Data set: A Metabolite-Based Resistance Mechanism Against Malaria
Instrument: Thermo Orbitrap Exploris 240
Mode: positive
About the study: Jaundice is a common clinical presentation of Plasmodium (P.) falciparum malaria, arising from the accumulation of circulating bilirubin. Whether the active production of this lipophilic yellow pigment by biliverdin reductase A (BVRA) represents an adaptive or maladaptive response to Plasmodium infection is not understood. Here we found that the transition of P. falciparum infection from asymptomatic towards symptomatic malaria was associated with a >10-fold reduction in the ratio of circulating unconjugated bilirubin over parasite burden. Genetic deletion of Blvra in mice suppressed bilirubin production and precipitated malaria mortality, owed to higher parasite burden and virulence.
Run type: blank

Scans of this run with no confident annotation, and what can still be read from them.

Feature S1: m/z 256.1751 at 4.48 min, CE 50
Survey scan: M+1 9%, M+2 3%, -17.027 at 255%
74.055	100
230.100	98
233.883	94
Composition C10H26NO6+; not identified further. Another ion of the same compound would help confirm this. Some main peaks are unassigned, so the spectrum may be mixed.

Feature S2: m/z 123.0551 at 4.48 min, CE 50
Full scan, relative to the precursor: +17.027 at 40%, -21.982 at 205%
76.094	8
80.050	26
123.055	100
C6H7N2O+; most likely C6H6N2O as [M+H]+. No structure assigned. A better scan would help confirm this.
Structure candidates for C6H6N2O [M+H]+, most likely first: 0.39 Nicotinamide, NC(=O)c1cccnc1; 0.07 Isonicotinamide, NC(=O)c1ccncc1; 0.06 4H-pyrrolo[1,2-e][1,2,5]oxadiazine, C1=NOc2cccn2C1; 0.48 other
Peak formulas, by exact mass: 80.050 C5H6N+ loss of HNCO; 123.055 C6H7N2O+ (precursor)

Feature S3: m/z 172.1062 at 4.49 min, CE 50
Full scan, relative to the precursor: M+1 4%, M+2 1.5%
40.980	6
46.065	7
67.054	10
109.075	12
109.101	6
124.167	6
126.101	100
Precursor loses CH2O2 to 126.101. No confident formula. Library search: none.
